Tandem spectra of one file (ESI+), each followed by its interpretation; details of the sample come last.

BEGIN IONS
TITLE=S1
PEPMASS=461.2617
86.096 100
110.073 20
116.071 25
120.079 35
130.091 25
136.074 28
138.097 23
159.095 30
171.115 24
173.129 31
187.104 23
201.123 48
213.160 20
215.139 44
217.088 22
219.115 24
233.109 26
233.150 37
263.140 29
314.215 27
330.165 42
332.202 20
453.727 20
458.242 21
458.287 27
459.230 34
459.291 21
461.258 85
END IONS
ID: Likely formula C20H36N4O8 ([M+H]+, ion C20H37N4O8+). A better scan would help confirm this. Confidence 0.81. It comes off at 146 s.
Annotated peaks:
86.096 = C5H12N+
116.071 = C5H10NO2+
120.079 = C8H10N+
136.074 = C8H10NO+
171.115 = C13H15+
173.129 = C8H17N2O2+
201.123 = C9H17N2O3+
213.160 = C11H21N2O2+
215.139 = C10H19N2O3+
233.109 = C16H13N2+
233.150 = C10H21N2O4+
330.165 = C14H24N3O6+
461.258 = C20H37N4O8+ precursor

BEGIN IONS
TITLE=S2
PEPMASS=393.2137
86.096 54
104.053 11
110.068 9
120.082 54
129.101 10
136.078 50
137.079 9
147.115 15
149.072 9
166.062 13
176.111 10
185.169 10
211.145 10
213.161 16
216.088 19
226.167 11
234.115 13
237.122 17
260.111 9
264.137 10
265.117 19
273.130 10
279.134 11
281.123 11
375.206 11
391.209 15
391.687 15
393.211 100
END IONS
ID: Ion formula probably C19H29N4O5+. A better scan would help confirm this. Confidence 0.77. It comes off at 147 s.
Annotated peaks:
86.096 = C5H12N+
120.082 = C8H10N+
129.101 = C6H13N2O+
147.115 = C11H15+
149.072 = C8H9N2O+
166.062 = C7H8N3O2+
211.145 = C11H19N2O2+
213.161 = C11H21N2O2+
237.122 = C12H17N2O3+
264.137 = C18H18NO+
265.117 = C13H17N2O4+
279.134 = C14H19N2O4+
281.123 = C12H17N4O4+
393.211 = C19H29N4O5+ precursor

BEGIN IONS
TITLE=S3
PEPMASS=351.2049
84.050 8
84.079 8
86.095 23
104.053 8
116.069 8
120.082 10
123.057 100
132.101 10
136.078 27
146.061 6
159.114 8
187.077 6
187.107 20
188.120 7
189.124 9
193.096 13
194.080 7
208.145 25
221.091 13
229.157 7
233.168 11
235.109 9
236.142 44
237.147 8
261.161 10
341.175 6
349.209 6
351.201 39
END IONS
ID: Ion formula probably C17H27N4O4+. Confidence 0.54. It comes off at 147 s.
Annotated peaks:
84.079 = C5H10N+
86.095 = C5H12N+
116.069 = C5H10NO2+
120.082 = C8H10N+
123.057 = C6H7N2O+
146.061 = C9H8NO+
159.114 = C7H15N2O2+
187.107 = C8H15N2O3+
189.124 = C8H17N2O3+
193.096 = C10H13N2O2+
194.080 = C10H12NO3+
208.145 = C11H18N3O+
221.091 = C11H13N2O3+
235.109 = C12H15N2O3+
261.161 = C15H21N2O2+
351.201 = C17H27N4O4+ precursor

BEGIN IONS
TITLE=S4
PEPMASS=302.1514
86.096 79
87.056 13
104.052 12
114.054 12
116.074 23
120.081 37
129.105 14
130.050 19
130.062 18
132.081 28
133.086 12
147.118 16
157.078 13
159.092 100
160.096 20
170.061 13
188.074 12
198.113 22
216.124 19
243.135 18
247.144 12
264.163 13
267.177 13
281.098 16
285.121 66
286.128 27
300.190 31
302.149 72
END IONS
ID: Tentatively trp-pro, NC(Cc1c[nH]c2ccccc12)C(=O)N1CCCC1C(=O)O or a related isomer (C16H19N3O3, [M+H]+). Confidence 0.52. It comes off at 148 s.
Chance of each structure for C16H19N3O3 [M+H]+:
trp-pro, NC(Cc1c[nH]c2ccccc12)C(=O)N1CCCC1C(=O)O: 52%
NC(Cc1cc2ccccc2[nH]1)C(=O)N1CCCC1C(=O)O: 5%
C=CCCNC(=O)C(Cc1c[nH]c2ccccc12)NC(=O)O: 4%
COC(=O)C1(NC(=O)C(N)Cc2c[nH]c3ccccc23)CC1: 3%
other: 36%
Annotated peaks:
86.096 = C5H12N+
87.056 = C3H7N2O+
114.054 = C5H8NO2+
120.081 = C8H10N+
130.050 = C5H8NO3+
132.081 = C9H10N+
147.118 = C11H15+
159.092 = C10H11N2+
170.061 = C11H8NO+
198.113 = C10H16NO3+
247.144 = C14H19N2O2+
285.121 = C16H17N2O3+
302.149 = C16H20N3O3+ precursor

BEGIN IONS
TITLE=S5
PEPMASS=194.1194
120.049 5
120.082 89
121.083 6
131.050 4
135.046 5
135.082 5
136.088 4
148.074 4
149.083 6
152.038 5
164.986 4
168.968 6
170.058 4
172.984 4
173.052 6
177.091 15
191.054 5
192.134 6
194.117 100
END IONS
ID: Likely formula C11H15NO2 ([M+H]+, ion C11H16NO2+). Confidence 0.83. It comes off at 149 s.
Chance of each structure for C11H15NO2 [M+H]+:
Ethyl L-phenylalanate, CCOC(=O)C(N)Cc1ccccc1: 43%
other: 57%
Annotated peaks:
120.082 = C8H10N+
131.050 = C9H7O+
135.082 = C9H11O+
148.074 = C9H10NO+
177.091 = C11H13O2+
194.117 = C11H16NO2+ precursor

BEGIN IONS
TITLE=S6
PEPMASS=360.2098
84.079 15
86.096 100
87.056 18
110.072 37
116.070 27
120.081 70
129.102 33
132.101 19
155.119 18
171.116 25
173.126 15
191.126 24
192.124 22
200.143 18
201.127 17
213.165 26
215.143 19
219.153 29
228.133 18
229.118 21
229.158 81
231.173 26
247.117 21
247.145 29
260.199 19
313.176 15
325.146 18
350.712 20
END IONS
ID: Likely formula C16H29N3O6 ([M+H]+, ion C16H30N3O6+). A better scan would help confirm this. Confidence 0.85. It comes off at 149 s.
Annotated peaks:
86.096 = C5H12N+
87.056 = C3H7N2O+
110.072 = C5H8N3+
116.070 = C5H10NO2+
120.081 = C8H10N+
129.102 = C6H13N2O+
132.101 = C6H14NO2+
155.119 = C8H15N2O+
171.116 = C13H15+
173.126 = C8H17N2O2+
192.124 = C8H18NO4+
200.143 = C14H18N+
201.127 = C14H17O+
215.143 = C15H19O+
228.133 = C10H18N3O3+
229.118 = C10H17N2O4+
247.117 = C11H19O6+
247.145 = C14H19N2O2+
260.199 = C12H26N3O3+
313.176 = C15H25N2O5+

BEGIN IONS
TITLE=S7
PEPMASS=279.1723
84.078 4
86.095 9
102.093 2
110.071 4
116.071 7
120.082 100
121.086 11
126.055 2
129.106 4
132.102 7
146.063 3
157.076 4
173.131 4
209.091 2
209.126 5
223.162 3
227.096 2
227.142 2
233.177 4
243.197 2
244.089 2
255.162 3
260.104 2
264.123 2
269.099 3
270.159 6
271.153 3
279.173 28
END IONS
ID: Tentatively H-Phe-Leu-OH, CC(C)CC(NC(=O)C(N)Cc1ccccc1)C(=O)O or a related isomer (C15H22N2O3, [M+H]+). Likely class: Carboxylic acids and derivatives. Confidence 0.51. It comes off at 149 s.
Annotated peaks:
86.095 = C5H12N+
116.071 = C5H10NO2+
120.082 = C8H10N+
132.102 = C6H14NO2+
173.131 = C13H17+
209.126 = C11H17N2O2+
279.173 = C15H23N2O3+ precursor

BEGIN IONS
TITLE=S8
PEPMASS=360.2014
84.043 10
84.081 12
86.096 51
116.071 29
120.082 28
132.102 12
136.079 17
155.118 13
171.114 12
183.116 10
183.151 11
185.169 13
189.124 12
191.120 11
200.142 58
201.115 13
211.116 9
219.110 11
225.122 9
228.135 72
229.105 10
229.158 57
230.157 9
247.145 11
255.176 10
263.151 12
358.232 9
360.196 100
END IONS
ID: Small ions: 116.071 C5H10NO2+, 86.096 C5H12N+, 84.081 C5H10N+. Often a marker: 86.096 (leucine or isoleucine immonium), 84.081 (lysine or pipecolate immonium); isomers are possible. It comes off at 150 s.

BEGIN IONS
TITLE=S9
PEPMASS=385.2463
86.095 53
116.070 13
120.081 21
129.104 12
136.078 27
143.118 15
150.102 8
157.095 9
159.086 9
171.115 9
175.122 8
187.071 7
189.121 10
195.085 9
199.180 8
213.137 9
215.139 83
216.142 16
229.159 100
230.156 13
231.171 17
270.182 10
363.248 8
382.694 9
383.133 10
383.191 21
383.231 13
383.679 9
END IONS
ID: Likely formula C18H32N4O5 ([M+H]+, ion C18H33N4O5+). Confidence 0.88. It comes off at 155 s.
Annotated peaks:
86.095 = C5H12N+
116.070 = C5H10NO2+
120.081 = C8H10N+
143.118 = C7H15N2O+
150.102 = C8H12N3+
157.095 = C7H13N2O2+
159.086 = C5H11N4O2+
171.115 = C13H15+
175.122 = C11H15N2+
187.071 = C7H11N2O4+
189.121 = C8H17N2O3+
199.180 = C11H23N2O+
215.139 = C10H19N2O3+
229.159 = C16H21O+
230.156 = C15H20NO+
231.171 = C11H23N2O3+
270.182 = C13H24N3O3+

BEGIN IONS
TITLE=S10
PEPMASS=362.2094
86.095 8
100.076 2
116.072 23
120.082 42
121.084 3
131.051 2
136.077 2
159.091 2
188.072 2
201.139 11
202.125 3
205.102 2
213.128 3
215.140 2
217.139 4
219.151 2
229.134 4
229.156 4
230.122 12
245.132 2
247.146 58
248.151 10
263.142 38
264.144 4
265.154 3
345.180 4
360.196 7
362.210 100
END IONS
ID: Tentatively Val-Phe-Pro, CC(C)C(N)C(=O)NC(Cc1ccccc1)C(=O)N1CCCC1C(=O)O or a related isomer (C19H27N3O4, [M+H]+). Likely class: Carboxylic acids and derivatives. Confidence 0.52. It comes off at 156 s.
Annotated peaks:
86.095 = C5H12N+
100.076 = C5H10NO+
116.072 = C5H10NO2+
120.082 = C8H10N+
201.139 = C13H17N2+
205.102 = C16H13+
213.128 = C15H17O+
229.134 = C14H17N2O+
229.156 = C11H21N2O3+
247.146 = C14H19N2O2+
265.154 = C14H21N2O3+
345.180 = C19H25N2O4+
362.210 = C19H28N3O4+ precursor

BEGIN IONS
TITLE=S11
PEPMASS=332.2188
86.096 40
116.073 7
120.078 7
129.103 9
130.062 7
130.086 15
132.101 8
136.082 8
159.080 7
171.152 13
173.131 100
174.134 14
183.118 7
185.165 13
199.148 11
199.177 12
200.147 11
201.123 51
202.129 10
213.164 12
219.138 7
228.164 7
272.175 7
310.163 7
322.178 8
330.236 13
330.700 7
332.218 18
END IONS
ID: Ion formula probably C15H30N3O5+. A better scan would help confirm this. Confidence 0.82. It comes off at 156 s.
Chance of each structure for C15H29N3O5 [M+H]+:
Ser-Ile-Ile, CCC(C)C(NC(=O)C(NC(=O)C(N)CO)C(C)CC)C(=O)O: 10%
Ser-Ile-Leu, CCC(C)C(NC(=O)C(N)CO)C(=O)NC(CC(C)C)C(=O)O: 9%
Ser-Leu-Leu, CC(C)CC(NC(=O)C(CC(C)C)NC(=O)C(N)CO)C(=O)O: 8%
Ser-Leu-Ile, CCC(C)C(NC(=O)C(CC(C)C)NC(=O)C(N)CO)C(=O)O: 6%
Thr-Val-Leu, CC(C)CC(NC(=O)C(NC(=O)C(N)C(C)O)C(C)C)C(=O)O: 4%
other: 63%
Annotated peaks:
86.096 = C5H12N+
129.103 = C6H13N2O+
130.086 = C6H12NO2+
132.101 = C6H14NO2+
159.080 = C11H11O+
173.131 = C13H17+
183.118 = C14H15+
185.165 = C10H21N2O+
201.123 = C9H17N2O3+
219.138 = C14H19O2+
332.218 = C15H30N3O5+ precursor

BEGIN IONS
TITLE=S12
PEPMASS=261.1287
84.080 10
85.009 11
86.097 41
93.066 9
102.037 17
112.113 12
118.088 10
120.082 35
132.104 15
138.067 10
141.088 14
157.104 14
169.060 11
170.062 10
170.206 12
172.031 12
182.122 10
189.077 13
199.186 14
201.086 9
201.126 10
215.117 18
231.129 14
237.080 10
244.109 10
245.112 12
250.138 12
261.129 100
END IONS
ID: Ion formula probably C11H21N2O3S+. A better scan would help confirm this. It comes off at 156 s.

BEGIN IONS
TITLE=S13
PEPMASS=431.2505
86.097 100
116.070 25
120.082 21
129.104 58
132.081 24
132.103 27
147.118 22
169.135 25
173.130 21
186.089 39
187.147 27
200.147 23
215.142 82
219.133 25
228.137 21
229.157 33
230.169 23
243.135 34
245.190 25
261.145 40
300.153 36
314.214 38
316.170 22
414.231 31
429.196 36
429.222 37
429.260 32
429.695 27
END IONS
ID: Small ions: 169.135 C9H17N2O+, 116.070 C5H10NO2+, 86.097 C5H12N+. Often a marker: 86.097 (leucine or isoleucine immonium); isomers are possible. It comes off at 156 s.

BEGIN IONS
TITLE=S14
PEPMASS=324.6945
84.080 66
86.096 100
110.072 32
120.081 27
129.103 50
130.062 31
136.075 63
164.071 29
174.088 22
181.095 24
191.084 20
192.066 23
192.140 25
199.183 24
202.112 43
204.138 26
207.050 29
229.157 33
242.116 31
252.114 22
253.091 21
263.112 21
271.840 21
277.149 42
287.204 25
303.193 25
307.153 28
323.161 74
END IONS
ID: Small ions: 86.096 C5H12N+, 84.080 C5H10N+. Often a marker: 86.096 (leucine or isoleucine immonium), 84.080 (lysine or pipecolate immonium); isomers are possible. It comes off at 158 s.

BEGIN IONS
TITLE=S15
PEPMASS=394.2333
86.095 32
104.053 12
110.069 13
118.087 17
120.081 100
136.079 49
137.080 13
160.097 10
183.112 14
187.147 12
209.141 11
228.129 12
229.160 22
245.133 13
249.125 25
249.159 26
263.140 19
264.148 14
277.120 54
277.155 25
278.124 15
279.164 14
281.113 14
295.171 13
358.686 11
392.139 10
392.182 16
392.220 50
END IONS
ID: The ion is C20H32N3O5+. A better scan would help confirm this. Confidence 0.92. It comes off at 159 s.
Chance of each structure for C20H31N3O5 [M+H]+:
Tyr-Val-Leu, CC(C)CC(NC(=O)C(NC(=O)C(N)Cc1ccc(O)cc1)C(C)C)C(=O)O: 15%
Tyr-Leu-Val, CC(C)CC(NC(=O)C(N)Cc1ccc(O)cc1)C(=O)NC(C(=O)O)C(C)C: 7%
Tyr-Val-Ile, CCC(C)C(NC(=O)C(NC(=O)C(N)Cc1ccc(O)cc1)C(C)C)C(=O)O: 6%
Val-Tyr-Ile, CCC(C)C(NC(=O)C(Cc1ccc(O)cc1)NC(=O)C(N)C(C)C)C(=O)O: 3%
other: 69%
Annotated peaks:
86.095 = C5H12N+
118.087 = C5H12NO2+
120.081 = C8H10N+
160.097 = C7H14NO3+
183.112 = C9H15N2O2+
187.147 = C14H19+
229.160 = C16H21O+
245.133 = C19H17+
249.159 = C14H21N2O2+
264.148 = C17H18N3+
277.120 = C14H17N2O4+
277.155 = C15H21N2O3+
281.113 = C13H17N2O5+

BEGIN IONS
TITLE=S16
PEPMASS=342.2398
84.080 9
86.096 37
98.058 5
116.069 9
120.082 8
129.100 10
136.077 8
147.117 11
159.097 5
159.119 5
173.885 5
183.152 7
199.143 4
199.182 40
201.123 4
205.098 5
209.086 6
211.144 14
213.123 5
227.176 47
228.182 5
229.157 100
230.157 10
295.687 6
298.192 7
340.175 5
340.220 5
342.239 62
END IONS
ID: [M+H]+ of C17H31N3O4; probably diprotin A, CCC(C)C(N)C(=O)N1CCCC1C(=O)NC(C(=O)O)C(C)CC or a near isomer. Confidence 0.89. It comes off at 159 s.
Chance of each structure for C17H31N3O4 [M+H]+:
diprotin A, CCC(C)C(N)C(=O)N1CCCC1C(=O)NC(C(=O)O)C(C)CC: 31%
Leu-Pro-Ile, CCC(C)C(NC(=O)C1CCCN1C(=O)C(N)CC(C)C)C(=O)O: 6%
Ile-Pro-Leu, CCC(C)C(N)C(=O)N1CCCC1C(=O)NC(CC(C)C)C(=O)O: 4%
Leu-Pro-Leu, CC(C)CC(N)C(=O)N1CCCC1C(=O)NC(CC(C)C)C(=O)O: 3%
other: 56%
Annotated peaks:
84.080 = C5H10N+
86.096 = C5H12N+
98.058 = C5H8NO+
116.069 = C5H10NO2+
120.082 = C8H10N+
147.117 = C11H15+
199.143 = C10H19N2O2+
199.182 = C11H23N2O+
201.123 = C9H17N2O3+
211.144 = C11H19N2O2+
213.123 = C10H17N2O3+
227.176 = C12H23N2O2+
229.157 = C16H21O+
342.239 = C17H32N3O4+ precursor

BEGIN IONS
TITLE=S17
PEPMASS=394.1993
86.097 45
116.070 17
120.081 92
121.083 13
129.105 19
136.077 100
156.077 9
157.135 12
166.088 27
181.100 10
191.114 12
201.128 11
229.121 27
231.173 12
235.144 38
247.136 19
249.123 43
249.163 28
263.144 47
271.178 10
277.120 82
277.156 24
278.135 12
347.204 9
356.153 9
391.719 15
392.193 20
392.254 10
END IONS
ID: Likely formula C19H27N3O6 ([M+H]+, ion C19H28N3O6+). Confidence 0.92. It comes off at 161 s.
Annotated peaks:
86.097 = C5H12N+
116.070 = C5H10NO2+
120.081 = C8H10N+
156.077 = C6H10N3O2+
157.135 = C8H17N2O+
181.100 = C14H13+
201.128 = C14H17O+
229.121 = C15H17O2+
235.144 = C13H19N2O2+
249.123 = C13H17N2O3+
271.178 = C17H23N2O+
277.120 = C14H17N2O4+
277.156 = C15H21N2O3+
278.135 = C10H20N3O6+

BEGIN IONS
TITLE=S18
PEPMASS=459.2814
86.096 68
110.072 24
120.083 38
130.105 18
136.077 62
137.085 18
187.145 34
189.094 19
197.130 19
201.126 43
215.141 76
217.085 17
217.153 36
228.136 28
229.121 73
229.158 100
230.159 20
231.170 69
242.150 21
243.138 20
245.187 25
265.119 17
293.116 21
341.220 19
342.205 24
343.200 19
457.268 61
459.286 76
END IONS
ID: Ion formula probably C21H39N4O7+. A better scan would help confirm this. Confidence 0.82. It comes off at 161 s.
Annotated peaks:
86.096 = C5H12N+
136.077 = C8H10NO+
187.145 = C9H19N2O2+
217.085 = C13H13O3+
217.153 = C10H21N2O3+
229.121 = C15H17O2+
229.158 = C16H21O+
231.170 = C11H23N2O3+
242.150 = C11H20N3O3+
243.138 = C16H19O2+
341.220 = C16H29N4O4+
459.286 = C21H39N4O7+ precursor

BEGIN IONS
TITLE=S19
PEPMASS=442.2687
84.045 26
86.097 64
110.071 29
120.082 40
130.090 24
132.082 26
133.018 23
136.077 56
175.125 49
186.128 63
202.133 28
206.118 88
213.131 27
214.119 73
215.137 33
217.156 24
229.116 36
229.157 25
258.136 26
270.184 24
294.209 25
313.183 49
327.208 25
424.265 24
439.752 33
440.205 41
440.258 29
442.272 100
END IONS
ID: Likely formula C25H35N3O4 ([M+H]+, ion C25H36N3O4+). A better scan would help confirm this. Confidence 0.70. It comes off at 162 s.
Annotated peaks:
84.045 = C4H6NO+
86.097 = C5H12N+
110.071 = C5H8N3+
120.082 = C8H10N+
132.082 = C9H10N+
136.077 = C8H10NO+
175.125 = C11H15N2+
186.128 = C13H16N+
202.133 = C12H16N3+
206.118 = C12H16NO2+
214.119 = C9H16N3O3+
215.137 = C10H19N2O3+
229.116 = C10H17N2O4+
229.157 = C16H21O+
327.208 = C20H27N2O2+
442.272 = C25H36N3O4+ precursor

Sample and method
Sample origin: Mus musculus
MS platform: maXis
Preparation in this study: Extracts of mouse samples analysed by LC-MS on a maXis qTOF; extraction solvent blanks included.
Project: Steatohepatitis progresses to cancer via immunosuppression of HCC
Keywords: HCC, NAFLD, NASH
